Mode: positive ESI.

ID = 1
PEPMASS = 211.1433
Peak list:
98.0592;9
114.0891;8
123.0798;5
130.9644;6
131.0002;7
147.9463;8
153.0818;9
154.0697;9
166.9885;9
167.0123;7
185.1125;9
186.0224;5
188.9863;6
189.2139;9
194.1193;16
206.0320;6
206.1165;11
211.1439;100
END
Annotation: Likely formula C11H18N2O2 ([M+H]+, ion C11H19N2O2+). RT = 4.6 min

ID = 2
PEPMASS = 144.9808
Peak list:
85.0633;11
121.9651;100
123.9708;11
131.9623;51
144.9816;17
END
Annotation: Tentative composition C2H7ClO3P+. This scan alone may not settle the call. Much of the strong signal is not assigned to this ion. RT = 9.2 min

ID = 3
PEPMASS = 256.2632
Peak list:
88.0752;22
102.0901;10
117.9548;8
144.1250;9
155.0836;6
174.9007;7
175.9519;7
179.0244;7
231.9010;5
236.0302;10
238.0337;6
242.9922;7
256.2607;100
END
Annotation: Likely formula C16H33NO ([M+H]+, ion C16H34NO+). RT = 6.1 min

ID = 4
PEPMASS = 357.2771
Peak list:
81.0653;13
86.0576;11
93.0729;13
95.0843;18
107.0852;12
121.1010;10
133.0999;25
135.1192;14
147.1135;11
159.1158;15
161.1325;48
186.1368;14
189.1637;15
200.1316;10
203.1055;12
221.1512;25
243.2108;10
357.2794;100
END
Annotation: Tentative composition C24H37O2+. RT = 3.6 min

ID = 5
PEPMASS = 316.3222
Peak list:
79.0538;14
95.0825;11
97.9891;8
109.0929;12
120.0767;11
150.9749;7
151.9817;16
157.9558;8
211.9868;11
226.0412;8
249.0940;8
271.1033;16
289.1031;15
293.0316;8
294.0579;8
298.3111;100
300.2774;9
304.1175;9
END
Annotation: Tentative composition C19H42NO2+. RT = 4.5 min.
Peaks:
- 79.0538: C6H7+
- 298.3111: C19H40NO+ (H2O lost)

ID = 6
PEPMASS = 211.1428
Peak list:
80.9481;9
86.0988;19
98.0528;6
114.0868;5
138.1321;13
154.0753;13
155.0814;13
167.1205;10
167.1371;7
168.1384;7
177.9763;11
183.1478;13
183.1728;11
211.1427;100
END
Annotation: Tentative composition C11H19N2O2+. RT = 5.9 min

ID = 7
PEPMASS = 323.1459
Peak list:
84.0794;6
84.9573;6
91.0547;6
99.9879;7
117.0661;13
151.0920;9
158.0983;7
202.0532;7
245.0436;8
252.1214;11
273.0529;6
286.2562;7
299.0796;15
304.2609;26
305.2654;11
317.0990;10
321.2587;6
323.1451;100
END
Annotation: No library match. Formula: undetermined. Fragments with one fitting formula: 91.0547 C7H7+, 84.0794 C5H10N+. Often a marker: 91.0547 (benzyl or tropylium), 84.0794 (lysine or pipecolate immonium); isomers are possible. RT = 3.7 min

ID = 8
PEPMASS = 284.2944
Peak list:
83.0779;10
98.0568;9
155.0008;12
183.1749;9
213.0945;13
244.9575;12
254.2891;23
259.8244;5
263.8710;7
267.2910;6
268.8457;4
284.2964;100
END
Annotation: Tentative composition C18H38NO+. RT = 4.2 min

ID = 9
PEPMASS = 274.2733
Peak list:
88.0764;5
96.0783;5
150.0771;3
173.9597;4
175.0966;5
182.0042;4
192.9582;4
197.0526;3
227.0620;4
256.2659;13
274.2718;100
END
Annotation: Tentative composition C16H36NO2+. RT = 3.4 min

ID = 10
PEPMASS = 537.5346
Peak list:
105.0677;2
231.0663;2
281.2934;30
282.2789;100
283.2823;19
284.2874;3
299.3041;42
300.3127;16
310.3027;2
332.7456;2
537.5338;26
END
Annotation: Tentatively N-[2-(hexadecanoylamino)ethyl]hexadecanamide, CCCCCCCCCCCCCCCC(=O)NCCNC(=O)CCCCCCCCCCCCCCC or a related isomer (C34H68N2O2, [M+H]+). Class: Fatty Acyls. RT = 7.4 min.
Candidates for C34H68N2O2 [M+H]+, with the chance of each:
- N-[2-(hexadecanoylamino)ethyl]hexadecanamide, CCCCCCCCCCCCCCCC(=O)NCCNC(=O)CCCCCCCCCCCCCCC (67%)
- none of these (33%)
Peaks:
- 281.2934: C18H37N2+
- 282.2789: C18H36NO+
- 299.3041: C18H39N2O+
- 537.5338: C34H69N2O2+ (precursor)

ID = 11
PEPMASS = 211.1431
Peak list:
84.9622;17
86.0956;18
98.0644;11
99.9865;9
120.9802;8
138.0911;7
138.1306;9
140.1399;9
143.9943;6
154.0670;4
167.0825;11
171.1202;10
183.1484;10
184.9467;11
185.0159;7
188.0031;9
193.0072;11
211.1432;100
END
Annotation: Likely formula C11H18N2O2 ([M+H]+, ion C11H19N2O2+). RT = 4.1 min

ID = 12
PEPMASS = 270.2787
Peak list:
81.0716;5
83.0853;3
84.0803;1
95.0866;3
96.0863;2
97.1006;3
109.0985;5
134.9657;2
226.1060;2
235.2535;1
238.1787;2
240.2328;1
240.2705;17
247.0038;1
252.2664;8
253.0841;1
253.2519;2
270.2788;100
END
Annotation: Tentative composition C17H36NO+. This scan alone may not settle the call. RT = 3.9 min

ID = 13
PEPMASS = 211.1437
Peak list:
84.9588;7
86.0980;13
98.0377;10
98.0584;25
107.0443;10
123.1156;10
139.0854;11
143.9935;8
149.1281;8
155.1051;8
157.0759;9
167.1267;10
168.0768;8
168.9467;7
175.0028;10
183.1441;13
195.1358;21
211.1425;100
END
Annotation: Likely formula C11H18N2O2 ([M+H]+, ion C11H19N2O2+). RT = 3.6 min

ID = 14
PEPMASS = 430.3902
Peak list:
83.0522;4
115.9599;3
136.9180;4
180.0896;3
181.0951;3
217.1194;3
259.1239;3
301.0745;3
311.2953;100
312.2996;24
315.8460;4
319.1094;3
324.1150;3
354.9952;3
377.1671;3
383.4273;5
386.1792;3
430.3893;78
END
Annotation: Composition C25H52NO4+; not identified further. This scan alone may not settle the call. RT = 5.4 min.
Candidates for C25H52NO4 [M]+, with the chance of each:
- bis(2-hydroxyethyl)-methyl-(2-octadecanoyloxyethyl)azanium, CCCCCCCCCCCCCCCCCC(=O)OCC[N+](C)(CCO)CCO (35%)
- none of these (65%)
Peaks:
- 311.2953: C20H39O2+
- 430.3893: C25H52NO4+ (precursor)

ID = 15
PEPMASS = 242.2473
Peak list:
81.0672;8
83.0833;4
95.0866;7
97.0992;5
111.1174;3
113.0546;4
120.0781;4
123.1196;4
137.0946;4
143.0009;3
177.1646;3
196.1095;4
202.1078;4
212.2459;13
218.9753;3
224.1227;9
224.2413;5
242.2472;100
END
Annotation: Tentative composition C15H32NO+. RT = 3.4 min

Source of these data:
Organism listed for the study: Homo sapiens
Instrument: maXis
Material: culture supernatant
Extract: SPE, 100% methanol elution
Setting: anaerobic
Method: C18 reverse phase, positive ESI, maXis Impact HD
Strain: Bacteroides cellulosilyticus CL02T12C19
Medium: brain heart infusion broth
Study: HMP cultures full set
Tags: bacteria, cultures, gut
MassIVE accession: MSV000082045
